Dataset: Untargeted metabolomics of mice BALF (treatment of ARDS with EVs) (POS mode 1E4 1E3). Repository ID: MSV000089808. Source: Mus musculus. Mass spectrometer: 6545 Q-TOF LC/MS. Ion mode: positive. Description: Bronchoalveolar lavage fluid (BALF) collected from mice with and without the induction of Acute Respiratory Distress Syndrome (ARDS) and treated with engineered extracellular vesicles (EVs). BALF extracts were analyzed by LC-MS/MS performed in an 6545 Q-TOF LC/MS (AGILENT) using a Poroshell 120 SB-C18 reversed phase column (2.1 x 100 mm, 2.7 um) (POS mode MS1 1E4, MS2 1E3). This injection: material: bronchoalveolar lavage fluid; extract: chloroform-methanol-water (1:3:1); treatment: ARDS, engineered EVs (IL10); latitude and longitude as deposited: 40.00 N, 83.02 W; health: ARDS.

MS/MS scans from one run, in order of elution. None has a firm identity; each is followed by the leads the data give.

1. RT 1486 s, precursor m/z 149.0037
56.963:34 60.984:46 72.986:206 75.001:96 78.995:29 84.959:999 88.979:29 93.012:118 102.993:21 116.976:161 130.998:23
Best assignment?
Reads as inorganic or metal-containing ion.

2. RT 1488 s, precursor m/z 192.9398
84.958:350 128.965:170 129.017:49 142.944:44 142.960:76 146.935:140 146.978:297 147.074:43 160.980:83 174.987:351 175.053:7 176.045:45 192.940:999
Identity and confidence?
Reads as inorganic or metal-containing ion.

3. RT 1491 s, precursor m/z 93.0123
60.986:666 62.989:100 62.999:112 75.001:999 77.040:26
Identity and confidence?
Likely formula CH4N2OS ([M+H]+, ion CH5N2OS+).
Possible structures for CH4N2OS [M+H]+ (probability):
hydroxythiourea, NC(=S)NO (11%)
diazenyl-methyl-oxidosulfanium, C[S+]([O-])N=N (7%)
hydroxy (1E)-N-aminomethanimidothioate, NN=CSO (4%)
hydroxy carbamimidothioate, N=C(N)SO (3%)
methoxysulfanyldiazene, COSN=N (3%)
not listed (72%)
